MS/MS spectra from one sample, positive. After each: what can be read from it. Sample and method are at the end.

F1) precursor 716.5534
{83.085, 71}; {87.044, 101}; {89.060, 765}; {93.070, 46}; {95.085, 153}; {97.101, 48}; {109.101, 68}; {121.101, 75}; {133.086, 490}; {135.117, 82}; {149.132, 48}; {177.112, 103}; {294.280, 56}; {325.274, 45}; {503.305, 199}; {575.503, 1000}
Ion formula probably C36H78NO12+. (p = 0.69). Eluted at 12.2 min.
Fragment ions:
- 503.305 C22H47O12+
- 325.274 C20H37O3+
- 294.280 C19H36NO+
- 177.112 C8H17O4+
- 149.132 C11H17+
- 135.117 C10H15+
- 121.101 C9H13+
- 109.101 C8H13+
- 97.101 C7H13+
- 95.085 C7H11+
- 93.070 C7H9+
- 89.060 C4H9O2+
- 87.044 C4H7O2+
- 83.085 C6H11+
Chance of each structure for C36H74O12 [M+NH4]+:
- 0.32 CCCCCCCCCCCCCCOCCOCCOCCOCCOCCOCCOCCOCCOCCOCCOCCO
- 0.68 other

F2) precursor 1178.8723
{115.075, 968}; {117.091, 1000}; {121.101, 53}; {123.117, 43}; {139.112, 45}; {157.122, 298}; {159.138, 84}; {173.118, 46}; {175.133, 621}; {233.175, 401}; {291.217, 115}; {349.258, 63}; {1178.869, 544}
Low-mass fragments fit 159.138 C9H19O2+, 157.122 C9H17O2+, 121.101 C9H13+. Formula: undetermined. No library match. Eluted at 12.2 min.

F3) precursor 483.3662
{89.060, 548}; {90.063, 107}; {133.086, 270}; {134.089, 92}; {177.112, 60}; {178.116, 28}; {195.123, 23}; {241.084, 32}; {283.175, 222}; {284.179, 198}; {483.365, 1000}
Ion formula probably C26H52NaO6+. (p = 0.53). Eluted at 12.2 min.
Fragment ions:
- 483.365 precursor
- 195.123 C8H19O5+

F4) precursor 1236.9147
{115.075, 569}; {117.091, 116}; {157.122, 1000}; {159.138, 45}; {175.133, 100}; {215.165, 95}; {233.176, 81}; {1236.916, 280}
Low-mass fragments fit 157.122 C9H17O2+, 117.091 C6H13O2+, 115.075 C6H11O2+. Formula: undetermined. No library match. Eluted at 12.3 min.

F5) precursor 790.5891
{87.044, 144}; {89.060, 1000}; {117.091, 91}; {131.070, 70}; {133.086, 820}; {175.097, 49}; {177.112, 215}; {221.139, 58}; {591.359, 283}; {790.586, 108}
Likely formula C39H80O14 ([M+NH4]+, ion C39H84NO14+). Class: Organooxygen compounds. (p = 0.77). Eluted at 12.3 min.
Fragment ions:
- 790.586 precursor
- 591.359 C26H55O14+
- 221.139 C10H21O5+
- 177.112 C8H17O4+
- 175.097 C8H15O4+
- 131.070 C6H11O3+
- 117.091 C6H13O2+
- 89.060 C4H9O2+
- 87.044 C4H7O2+
Chance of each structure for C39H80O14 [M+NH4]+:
- 0.30 CCCCCCCCCCCCCOCCOCCOCCOCCOCCOCCOCCOCCOCCOCCOCCOCCOCCO
- 0.04 CCCCCCCCCCCC(C)OCCOCCOCCOCCOCCOCCOCCOCCOCCOCCOCCOCCOCCO (in silico)
- 0.04 CC(C)CCCCCCCCCCOCCOCCOCCOCCOCCOCCOCCOCCOCCOCCOCCOCCOCCO
- 0.62 other

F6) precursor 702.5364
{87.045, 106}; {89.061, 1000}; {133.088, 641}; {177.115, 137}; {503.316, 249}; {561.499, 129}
Ion formula probably C35H76NO12+. Eluted at 12.3 min.

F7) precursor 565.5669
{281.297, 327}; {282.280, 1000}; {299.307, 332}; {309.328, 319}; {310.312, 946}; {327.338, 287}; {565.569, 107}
Likely N-[2-(hexadecanoylamino)ethyl]octadecanamide, CCCCCCCCCCCCCCCCCC(=O)NCCNC(=O)CCCCCCCCCCCCCCC or a close isomer (C36H72N2O2, [M+H]+). Class: Fatty Acyls. (p = 0.73). Eluted at 12.3 min.
Fragment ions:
- 565.569 precursor
- 327.338 C20H43N2O+
- 310.312 C20H40NO+
- 309.328 C20H41N2+
- 299.307 C18H39N2O+
- 282.280 C18H36NO+
- 281.297 C18H37N2+
Chance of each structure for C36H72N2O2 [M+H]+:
- 0.73 N-[2-(hexadecanoylamino)ethyl]octadecanamide, CCCCCCCCCCCCCCCCCC(=O)NCCNC(=O)CCCCCCCCCCCCCCC
- 0.27 other

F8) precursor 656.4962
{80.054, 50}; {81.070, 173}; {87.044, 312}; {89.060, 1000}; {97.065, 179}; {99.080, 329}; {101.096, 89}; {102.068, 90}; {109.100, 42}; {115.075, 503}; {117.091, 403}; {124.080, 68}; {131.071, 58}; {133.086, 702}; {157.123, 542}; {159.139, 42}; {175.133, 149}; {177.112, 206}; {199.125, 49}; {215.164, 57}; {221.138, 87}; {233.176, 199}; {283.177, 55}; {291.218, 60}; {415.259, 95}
Likely formula C33H66O11 ([M+NH4]+, ion C33H70NO11+). Class: Organooxygen compounds. (p = 0.81). Eluted at 12.4 min.
Fragment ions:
- 291.218 C15H31O5+
- 233.176 C12H25O4+
- 221.138 C10H21O5+
- 215.164 C12H23O3+
- 177.112 C8H17O4+
- 175.133 C9H19O3+
- 159.139 C9H19O2+
- 157.123 C9H17O2+
- 131.071 C6H11O3+
- 117.091 C6H13O2+
- 115.075 C6H11O2+
- 109.100 C8H13+
- 101.096 C6H13O+
- 99.080 C6H11O+
- 97.065 C6H9O+
- 89.060 C4H9O2+
- 87.044 C4H7O2+
- 81.070 C6H9+
Chance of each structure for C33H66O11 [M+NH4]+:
- 0.15 C=CCOCC(C)OCC(C)OCC(C)OCC(C)OCC(C)OCC(C)OCC(C)OCC(C)OCC(C)OCC(C)O (in silico)
- 0.05 C=CCOC(C)COC(C)COC(C)COC(C)COC(C)COC(C)COC(C)COC(C)COC(C)COC(C)CO (in silico)
- 0.80 other

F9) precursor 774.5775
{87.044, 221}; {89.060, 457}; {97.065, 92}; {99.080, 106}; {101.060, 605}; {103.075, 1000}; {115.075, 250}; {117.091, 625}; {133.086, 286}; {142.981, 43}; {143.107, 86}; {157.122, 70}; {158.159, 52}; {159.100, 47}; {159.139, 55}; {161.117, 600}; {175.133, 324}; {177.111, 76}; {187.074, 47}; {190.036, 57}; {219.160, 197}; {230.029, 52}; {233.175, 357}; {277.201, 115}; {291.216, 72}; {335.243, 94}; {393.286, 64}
Low-mass fragments fit 161.117 C8H17O3+, 143.107 C8H15O2+, 117.091 C6H13O2+, 115.075 C6H11O2+, 103.075 C5H11O2+, 101.060 C5H9O2+, 99.080 C6H11O+, 97.065 C6H9O+, 89.060 C4H9O2+, 87.044 C4H7O2+. Formula: undetermined. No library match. Eluted at 12.4 min.

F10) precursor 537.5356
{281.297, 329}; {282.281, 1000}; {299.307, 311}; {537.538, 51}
Tentatively N-[2-(hexadecanoylamino)ethyl]hexadecanamide, CCCCCCCCCCCCCCCC(=O)NCCNC(=O)CCCCCCCCCCCCCCC or a related isomer (C34H68N2O2, [M+H]+). Class: Fatty Acyls. A better scan would help confirm this. (p = 0.61). Eluted at 12.4 min.
Fragment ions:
- 537.538 precursor
- 282.281 C18H36NO+
Chance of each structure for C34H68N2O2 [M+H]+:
- 0.61 N-[2-(hexadecanoylamino)ethyl]hexadecanamide, CCCCCCCCCCCCCCCC(=O)NCCNC(=O)CCCCCCCCCCCCCCC
- 0.39 other

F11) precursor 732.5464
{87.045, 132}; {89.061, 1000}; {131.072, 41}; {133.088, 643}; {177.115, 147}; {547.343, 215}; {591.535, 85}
Ion formula probably C36H78NO13+. A better scan would help confirm this. Eluted at 12.4 min.

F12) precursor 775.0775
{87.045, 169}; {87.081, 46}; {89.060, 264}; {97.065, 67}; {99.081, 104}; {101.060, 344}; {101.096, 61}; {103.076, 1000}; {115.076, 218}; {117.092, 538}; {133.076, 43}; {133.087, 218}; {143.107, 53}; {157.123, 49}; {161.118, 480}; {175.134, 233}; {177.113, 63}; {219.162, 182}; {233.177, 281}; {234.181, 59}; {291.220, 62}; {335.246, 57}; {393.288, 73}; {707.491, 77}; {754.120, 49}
Low-mass fragments fit 143.107 C8H15O2+, 117.092 C6H13O2+, 115.076 C6H11O2+, 103.076 C5H11O2+, 101.096 C6H13O+, 101.060 C5H9O2+, 99.081 C6H11O+, 97.065 C6H9O+, 89.060 C4H9O2+, 87.045 C4H7O2+. Formula: undetermined. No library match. Eluted at 12.4 min.

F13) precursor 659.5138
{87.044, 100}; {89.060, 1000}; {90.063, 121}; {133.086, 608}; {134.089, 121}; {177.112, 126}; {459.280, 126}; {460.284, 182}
Ion formula probably C33H72NO11+. The selected precursor is its M+1 isotope peak. (p = 0.76). Eluted at 12.4 min.

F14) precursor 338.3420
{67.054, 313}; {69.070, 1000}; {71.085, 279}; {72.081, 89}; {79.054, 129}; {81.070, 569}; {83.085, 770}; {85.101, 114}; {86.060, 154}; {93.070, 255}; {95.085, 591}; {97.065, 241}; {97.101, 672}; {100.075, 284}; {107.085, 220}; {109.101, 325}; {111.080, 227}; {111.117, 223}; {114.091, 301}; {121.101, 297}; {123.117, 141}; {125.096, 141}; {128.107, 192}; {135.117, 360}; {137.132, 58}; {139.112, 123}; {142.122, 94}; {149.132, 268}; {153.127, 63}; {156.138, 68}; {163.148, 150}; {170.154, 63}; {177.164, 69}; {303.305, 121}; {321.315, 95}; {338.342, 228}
Likely formula C22H43NO ([M+H]+, ion C22H44NO+). Class: Fatty Acyls. (p = 0.95). Eluted at 12.4 min.
Fragment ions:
- 338.342 precursor
- 321.315 C22H41O+ (loss of NH3)
- 303.305 C22H39+ (loss of H2O + NH3)
- 177.164 C13H21+
- 170.154 C10H20NO+
- 163.148 C12H19+
- 156.138 C9H18NO+
- 153.127 C10H17O+
- 149.132 C11H17+
- 142.122 C8H16NO+
- 139.112 C9H15O+
- 137.132 C10H17+
- 135.117 C10H15+
- 128.107 C7H14NO+
- 125.096 C8H13O+
- 123.117 C9H15+
- 121.101 C9H13+
- 114.091 C6H12NO+
- 111.117 C8H15+
- 111.080 C7H11O+
- 109.101 C8H13+
- 107.085 C8H11+
- 100.075 C5H10NO+
- 97.101 C7H13+
- 97.065 C6H9O+
- 95.085 C7H11+
- 93.070 C7H9+
- 86.060 C4H8NO+
- 85.101 C6H13+
- 83.085 C6H11+
- 81.070 C6H9+
- 79.054 C6H7+
- 72.081 C4H10N+
- 71.085 C5H11+
- 69.070 C5H9+
- 67.054 C5H7+

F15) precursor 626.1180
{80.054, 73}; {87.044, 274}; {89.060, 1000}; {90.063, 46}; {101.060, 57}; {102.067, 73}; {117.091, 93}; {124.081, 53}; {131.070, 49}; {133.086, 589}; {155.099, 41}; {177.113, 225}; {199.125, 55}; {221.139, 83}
Low-mass fragments fit 117.091 C6H13O2+, 101.060 C5H9O2+, 89.060 C4H9O2+, 87.044 C4H7O2+. Formula: undetermined. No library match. Eluted at 12.4 min.

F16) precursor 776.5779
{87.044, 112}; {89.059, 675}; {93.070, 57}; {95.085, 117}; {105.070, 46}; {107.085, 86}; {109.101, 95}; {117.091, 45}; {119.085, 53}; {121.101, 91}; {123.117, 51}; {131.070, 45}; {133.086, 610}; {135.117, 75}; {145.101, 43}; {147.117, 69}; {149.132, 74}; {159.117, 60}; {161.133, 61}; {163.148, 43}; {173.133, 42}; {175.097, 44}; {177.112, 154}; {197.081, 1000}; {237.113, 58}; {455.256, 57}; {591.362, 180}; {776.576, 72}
Reads as siloxane background ion. A better scan would help confirm this. (p = 0.86). Eluted at 12.4 min.

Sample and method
Organism or sample type: Escherichia coli
Mass spectrometer: Orbitrap ID-X
Study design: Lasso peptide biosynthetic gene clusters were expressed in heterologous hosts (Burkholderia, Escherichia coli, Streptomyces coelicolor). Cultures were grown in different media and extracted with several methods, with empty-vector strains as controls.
Extract: XAD resin
Method: Orbitrap ID-X LC-MS/MS
Dataset: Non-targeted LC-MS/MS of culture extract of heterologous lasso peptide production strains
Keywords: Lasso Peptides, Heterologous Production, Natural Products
